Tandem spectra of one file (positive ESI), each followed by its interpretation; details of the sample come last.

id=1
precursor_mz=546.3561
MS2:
1) 86.096=11 C5H12N+
2) 95.092=13
3) 104.105=12
4) 125.002=21
5) 127.004=10 C5H3O4+
6) 184.074=100 C5H15NO4P+
7) 297.078=11
8) 419.248=13
9) 471.134=11
10) 475.194=17
Tentatively the lipid LPC 20:3 (C28H52NO7P, [M+H]+). Retention time: 400 s.

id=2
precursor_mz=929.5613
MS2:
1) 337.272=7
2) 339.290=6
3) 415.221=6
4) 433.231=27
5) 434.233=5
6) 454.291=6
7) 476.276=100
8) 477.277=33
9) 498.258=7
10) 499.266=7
Probably LPE 16:0, C21H44NO7P, as [2M+Na]+. Another ion of the same compound would help confirm this. Retention time: 402 s.

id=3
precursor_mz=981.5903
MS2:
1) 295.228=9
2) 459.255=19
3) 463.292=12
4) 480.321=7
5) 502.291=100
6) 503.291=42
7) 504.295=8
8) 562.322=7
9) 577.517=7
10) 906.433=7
Probably LPE 18:1, C23H46NO7P, as [2M+Na]+. Another ion of the same compound would help confirm this. Retention time: 411 s.

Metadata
Species named by the depositors: Homo sapiens
Mass spectrometer: maXis
Study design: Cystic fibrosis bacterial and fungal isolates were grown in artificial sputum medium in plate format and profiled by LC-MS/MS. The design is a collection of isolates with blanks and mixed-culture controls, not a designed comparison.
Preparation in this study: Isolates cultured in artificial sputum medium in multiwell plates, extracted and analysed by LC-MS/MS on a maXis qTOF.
Material: culture
Medium: artificial sputum medium
Dataset: CF Strains ASM Media
Accession: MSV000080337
